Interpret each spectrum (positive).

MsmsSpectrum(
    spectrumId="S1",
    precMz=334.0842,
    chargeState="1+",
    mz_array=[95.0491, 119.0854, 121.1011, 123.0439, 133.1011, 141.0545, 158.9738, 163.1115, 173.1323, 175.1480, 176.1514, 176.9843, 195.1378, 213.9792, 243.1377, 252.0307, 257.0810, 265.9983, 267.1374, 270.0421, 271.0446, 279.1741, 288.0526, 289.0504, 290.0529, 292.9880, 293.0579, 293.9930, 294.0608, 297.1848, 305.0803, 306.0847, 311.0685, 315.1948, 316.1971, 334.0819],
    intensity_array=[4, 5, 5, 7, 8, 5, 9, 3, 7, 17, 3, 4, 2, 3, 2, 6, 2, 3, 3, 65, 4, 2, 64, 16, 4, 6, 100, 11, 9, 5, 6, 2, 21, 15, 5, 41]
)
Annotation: Small ions: 133.1011 C10H13+, 123.0439 C7H7O2+, 121.1011 C9H13+. Retention 5.4 min.

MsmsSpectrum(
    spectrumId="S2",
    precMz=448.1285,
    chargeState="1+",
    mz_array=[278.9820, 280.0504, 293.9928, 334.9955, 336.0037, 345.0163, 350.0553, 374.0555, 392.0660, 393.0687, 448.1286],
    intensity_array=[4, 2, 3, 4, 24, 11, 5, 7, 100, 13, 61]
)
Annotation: Reads as metal adduct ion. Estimated probability 0.50. Retention 5.5 min.

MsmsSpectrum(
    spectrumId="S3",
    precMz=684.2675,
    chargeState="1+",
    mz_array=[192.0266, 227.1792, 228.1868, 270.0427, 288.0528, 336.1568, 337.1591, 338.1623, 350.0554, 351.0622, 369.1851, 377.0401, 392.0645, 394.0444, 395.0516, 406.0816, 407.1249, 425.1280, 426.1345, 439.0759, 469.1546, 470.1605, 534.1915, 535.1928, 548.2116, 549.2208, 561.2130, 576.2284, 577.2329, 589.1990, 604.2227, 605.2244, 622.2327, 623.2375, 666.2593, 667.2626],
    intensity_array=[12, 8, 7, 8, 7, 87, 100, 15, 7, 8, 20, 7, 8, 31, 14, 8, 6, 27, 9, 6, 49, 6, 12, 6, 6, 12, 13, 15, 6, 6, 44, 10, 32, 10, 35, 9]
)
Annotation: Ranked ion formulas (unconfirmed): C39H39N3NaO7+ 0.49. Retention 5.6 min.

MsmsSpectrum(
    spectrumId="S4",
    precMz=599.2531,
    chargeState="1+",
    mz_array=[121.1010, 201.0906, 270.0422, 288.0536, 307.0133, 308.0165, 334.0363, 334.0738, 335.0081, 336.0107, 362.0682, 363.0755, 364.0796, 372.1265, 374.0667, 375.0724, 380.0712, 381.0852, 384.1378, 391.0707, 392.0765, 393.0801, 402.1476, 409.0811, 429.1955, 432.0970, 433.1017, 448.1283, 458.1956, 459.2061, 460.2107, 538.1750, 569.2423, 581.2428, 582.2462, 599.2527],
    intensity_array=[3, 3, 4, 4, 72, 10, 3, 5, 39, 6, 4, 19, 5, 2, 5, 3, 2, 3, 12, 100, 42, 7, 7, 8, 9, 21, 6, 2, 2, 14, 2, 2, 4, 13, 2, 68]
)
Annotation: Losses from the precursor: H2O to 581.2428. Ranked ion formulas (unconfirmed): C30H39N4O7S+ 0.15. Retention 5.7 min.

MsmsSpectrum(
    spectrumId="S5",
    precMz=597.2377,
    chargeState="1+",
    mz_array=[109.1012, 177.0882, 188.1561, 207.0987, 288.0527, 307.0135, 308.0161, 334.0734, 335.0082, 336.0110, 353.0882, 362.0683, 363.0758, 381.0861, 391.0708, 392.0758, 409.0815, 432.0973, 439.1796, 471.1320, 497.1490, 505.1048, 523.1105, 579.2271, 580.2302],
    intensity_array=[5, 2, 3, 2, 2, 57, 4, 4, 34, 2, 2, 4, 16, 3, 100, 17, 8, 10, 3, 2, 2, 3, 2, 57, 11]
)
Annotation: Losses from the precursor: H2O to 579.2271. Retention 5.2 min.

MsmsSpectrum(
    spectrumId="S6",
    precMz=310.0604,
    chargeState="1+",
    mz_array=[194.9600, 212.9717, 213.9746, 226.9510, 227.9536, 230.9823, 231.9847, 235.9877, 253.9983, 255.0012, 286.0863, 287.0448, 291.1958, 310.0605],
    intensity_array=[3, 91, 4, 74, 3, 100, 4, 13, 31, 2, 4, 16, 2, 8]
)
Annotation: Reads as inorganic or metal-containing ion. Estimated probability 0.80. Retention 5.3 min.

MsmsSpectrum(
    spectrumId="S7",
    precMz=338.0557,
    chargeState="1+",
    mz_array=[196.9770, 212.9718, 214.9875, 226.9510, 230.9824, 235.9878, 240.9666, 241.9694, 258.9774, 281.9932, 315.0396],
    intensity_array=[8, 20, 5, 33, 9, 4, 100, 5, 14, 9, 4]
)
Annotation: Reads as inorganic or metal-containing ion. Estimated probability 0.80. Retention 5.5 min.

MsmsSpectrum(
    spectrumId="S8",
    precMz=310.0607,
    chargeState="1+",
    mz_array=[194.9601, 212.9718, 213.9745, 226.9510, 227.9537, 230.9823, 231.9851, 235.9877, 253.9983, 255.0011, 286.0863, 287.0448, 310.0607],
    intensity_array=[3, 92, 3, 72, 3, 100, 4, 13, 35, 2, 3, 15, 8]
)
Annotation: Reads as inorganic or metal-containing ion. Estimated probability 0.80. Retention 5.5 min.

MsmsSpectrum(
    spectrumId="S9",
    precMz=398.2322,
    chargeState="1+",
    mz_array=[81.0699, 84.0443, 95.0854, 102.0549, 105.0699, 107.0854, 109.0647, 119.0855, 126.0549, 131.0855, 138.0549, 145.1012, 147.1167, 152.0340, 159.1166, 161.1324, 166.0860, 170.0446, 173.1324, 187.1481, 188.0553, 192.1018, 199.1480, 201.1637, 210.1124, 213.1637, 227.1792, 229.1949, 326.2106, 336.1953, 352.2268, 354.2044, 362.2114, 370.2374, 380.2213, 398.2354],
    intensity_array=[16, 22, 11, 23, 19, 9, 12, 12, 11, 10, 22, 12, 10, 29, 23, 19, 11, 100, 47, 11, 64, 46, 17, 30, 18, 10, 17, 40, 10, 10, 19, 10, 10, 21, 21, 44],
    label=["C6H9+", "C4H6NO+", "C7H11+", "C4H8NO2+", "C8H9+", "C8H11+", "C7H9O+", "C9H11+", "C6H8NO2+", "C10H11+", "C7H8NO2+", "C11H13+", "C11H15+", "C7H6NO3+", "C12H15+", "C12H17+", "C9H12NO2+", "C7H8NO4+", "C13H17+", "C14H19+", "", "C11H14NO2+", "C15H19+ (C9H13NO4 lost)", "C15H21+ (C9H11NO4 lost)", "C11H16NO3+ (C13H16O lost)", "C16H21+ (C8H11NO4 lost)", "C17H23+ (C7H9NO4 lost)", "C17H25+ (C7H7NO4 lost)", "C21H28NO2+ (C3H4O2 lost)", "C22H26NO2+ (C2H6O2 lost)", "C23H30NO2+ (CH2O2 lost)", "", "C24H28NO2+ (2 H2O lost)", "C23H32NO3+ (CO lost)", "C24H30NO3+ (H2O lost)", "C24H32NO4+ (precursor)"]
)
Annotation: Likely formula C24H31NO4 ([M+H]+, ion C24H32NO4+). Estimated probability 0.84. Retention 5.5 min.
Candidates for C24H31NO4 [M+H]+, with the chance of each: CC=CC=CC1C=CC2CC(C)CCC2C1(C)C(=O)c1c(O)[nH]c(C(C)=O)c1O 8%; Altercrasin E, CC=CC1C=C2C=CC3CC(C)CCC3C2(C)C(=O)C12C(=O)NC(C(C)O)C2=O 5%; not listed 87%

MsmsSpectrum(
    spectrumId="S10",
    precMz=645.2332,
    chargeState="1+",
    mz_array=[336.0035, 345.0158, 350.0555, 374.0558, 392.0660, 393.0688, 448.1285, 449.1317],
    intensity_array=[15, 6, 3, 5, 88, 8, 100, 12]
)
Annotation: Ion formula probably C33H39O13+. What was isolated is the M+2 isotope of that ion. Retention 5.5 min.

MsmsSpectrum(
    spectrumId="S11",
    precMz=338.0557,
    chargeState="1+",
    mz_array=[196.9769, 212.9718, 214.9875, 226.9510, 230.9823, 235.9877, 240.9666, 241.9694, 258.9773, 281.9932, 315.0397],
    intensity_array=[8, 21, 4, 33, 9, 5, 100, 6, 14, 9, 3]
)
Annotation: Reads as inorganic or metal-containing ion. Estimated probability 0.80. Retention 5.7 min.

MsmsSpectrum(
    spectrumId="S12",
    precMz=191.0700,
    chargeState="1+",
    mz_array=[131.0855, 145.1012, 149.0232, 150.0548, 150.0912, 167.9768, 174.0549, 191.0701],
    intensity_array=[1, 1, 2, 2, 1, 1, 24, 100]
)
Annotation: Composition C11H11O3+; not identified further. A better scan would help confirm this. Retention 5.3 min.

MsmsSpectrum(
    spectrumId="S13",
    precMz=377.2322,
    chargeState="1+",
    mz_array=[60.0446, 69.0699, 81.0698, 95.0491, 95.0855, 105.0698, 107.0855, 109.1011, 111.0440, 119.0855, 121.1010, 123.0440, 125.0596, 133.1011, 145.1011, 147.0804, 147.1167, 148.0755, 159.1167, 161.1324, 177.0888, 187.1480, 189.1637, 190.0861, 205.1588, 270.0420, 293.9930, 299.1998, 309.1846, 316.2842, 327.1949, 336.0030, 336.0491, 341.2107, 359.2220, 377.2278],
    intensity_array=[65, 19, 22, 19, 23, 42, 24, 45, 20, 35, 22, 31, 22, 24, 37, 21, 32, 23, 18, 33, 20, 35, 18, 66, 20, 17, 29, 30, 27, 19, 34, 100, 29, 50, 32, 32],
    label=["", "C5H9+", "C6H9+", "C6H7O+", "C7H11+", "C8H9+", "C8H11+", "C8H13+", "C6H7O2+", "C9H11+", "C9H13+", "C7H7O2+", "C7H9O2+", "C10H13+", "C11H13+", "C10H11O+", "C11H15+", "", "C12H15+", "C12H17+", "", "C14H19+ (C8H14O5 lost)", "C14H21+ (C8H12O5 lost)", "", "C14H21O+ (C8H12O4 lost)", "", "", "C20H27O2+ (C2H6O3 lost)", "C21H25O2+ (CH8O3 lost)", "", "C21H27O3+ (CH6O2 lost)", "", "", "C22H29O3+ (2 H2O lost)", "C22H31O4+ (H2O lost)", "C22H33O5+ (precursor)"]
)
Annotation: Likely formula C22H32O5 ([M+H]+, ion C22H33O5+). Estimated probability 0.83. Retention 5.2 min.

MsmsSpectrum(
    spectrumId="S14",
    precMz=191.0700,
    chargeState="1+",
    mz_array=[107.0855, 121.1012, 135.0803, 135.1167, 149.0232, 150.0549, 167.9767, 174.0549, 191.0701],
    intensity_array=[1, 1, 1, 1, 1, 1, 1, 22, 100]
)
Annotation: Reads as calcium adduct ion (CaC5H15N2O3+). Estimated probability 0.57. Retention 5.7 min.

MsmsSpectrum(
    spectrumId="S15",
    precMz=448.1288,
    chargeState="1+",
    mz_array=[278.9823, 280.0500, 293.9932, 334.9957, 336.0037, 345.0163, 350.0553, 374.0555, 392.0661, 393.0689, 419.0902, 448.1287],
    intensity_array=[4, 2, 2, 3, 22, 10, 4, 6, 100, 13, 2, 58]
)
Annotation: Reads as metal adduct ion. Estimated probability 0.50. Retention 5.3 min.

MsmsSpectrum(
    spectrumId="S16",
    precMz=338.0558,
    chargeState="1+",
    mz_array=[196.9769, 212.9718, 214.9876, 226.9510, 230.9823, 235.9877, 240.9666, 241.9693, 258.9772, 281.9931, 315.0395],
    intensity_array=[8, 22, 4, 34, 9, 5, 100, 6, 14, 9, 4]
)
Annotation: Reads as inorganic or metal-containing ion. Estimated probability 0.80. Retention 5.3 min.

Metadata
Species: Alternaria
Acquired on: Q Exactive
Study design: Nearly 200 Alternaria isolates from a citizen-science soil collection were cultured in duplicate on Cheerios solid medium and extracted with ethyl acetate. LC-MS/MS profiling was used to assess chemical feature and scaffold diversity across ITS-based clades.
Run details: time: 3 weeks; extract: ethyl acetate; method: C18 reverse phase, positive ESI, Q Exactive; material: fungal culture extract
Study: Chemical and Genetic Fungal Diversity
Repository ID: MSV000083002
